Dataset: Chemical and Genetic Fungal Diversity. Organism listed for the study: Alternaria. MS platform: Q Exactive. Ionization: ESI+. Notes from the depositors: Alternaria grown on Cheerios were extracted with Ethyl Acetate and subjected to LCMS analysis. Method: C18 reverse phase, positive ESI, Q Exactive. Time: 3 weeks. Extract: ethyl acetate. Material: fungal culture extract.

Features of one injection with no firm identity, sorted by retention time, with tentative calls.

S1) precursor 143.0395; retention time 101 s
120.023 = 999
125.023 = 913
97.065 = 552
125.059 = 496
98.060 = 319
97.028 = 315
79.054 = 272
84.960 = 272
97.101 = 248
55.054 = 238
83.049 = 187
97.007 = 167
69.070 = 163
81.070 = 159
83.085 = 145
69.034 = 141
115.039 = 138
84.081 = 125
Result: Fragments with one fitting formula: 98.060 C5H8NO+, 97.065 C6H9O+, 83.049 C5H7O+, 81.070 C6H9+, 79.054 C6H7+, 69.070 C5H9+, 69.034 C4H5O+.

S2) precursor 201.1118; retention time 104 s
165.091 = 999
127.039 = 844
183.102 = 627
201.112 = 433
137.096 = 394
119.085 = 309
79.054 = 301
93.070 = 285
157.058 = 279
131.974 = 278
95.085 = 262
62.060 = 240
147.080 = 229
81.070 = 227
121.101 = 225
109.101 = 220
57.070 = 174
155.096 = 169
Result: Ion C10H17O4+, likely [M+H]+ of C10H16O4; structure open. Confidence 0.82.
Fragment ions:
57.070: C4H9+
79.054: C6H7+
81.070: C6H9+
93.070: C7H9+
95.085: C7H11+
109.101: C8H13+ (C2H4O4 lost)
119.085: C9H11+ (CH6O4 lost)
121.101: C9H13+ (CH4O4 lost)
127.039: C6H7O3+ (C4H10O lost)
137.096: C9H13O+ (CH2O2 + H2O lost)
147.080: C10H11O+ (3 H2O lost)
165.091: C10H13O2+ (2 H2O lost)
183.102: C10H15O3+ (H2O lost)
201.112: precursor

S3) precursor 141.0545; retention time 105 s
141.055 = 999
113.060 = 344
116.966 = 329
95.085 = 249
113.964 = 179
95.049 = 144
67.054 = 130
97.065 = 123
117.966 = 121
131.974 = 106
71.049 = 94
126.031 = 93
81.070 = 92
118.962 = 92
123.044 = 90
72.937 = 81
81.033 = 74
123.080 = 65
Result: Ion C7H9O3+, likely [M+H]+ of C7H8O3; structure open. Confidence 0.74.
Fragment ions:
67.054: C5H7+ (C2H2O3 lost)
71.049: C4H7O+ (C3H2O2 lost)
81.033: C5H5O+ (C2H4O2 lost)
95.049: C6H7O+ (CH2O2 lost)
97.065: C6H9O+ (CO2 lost)
113.060: C6H9O2+ (CO lost)
123.044: C7H7O2+ (H2O lost)
126.031: C6H6O3+•
141.055: precursor
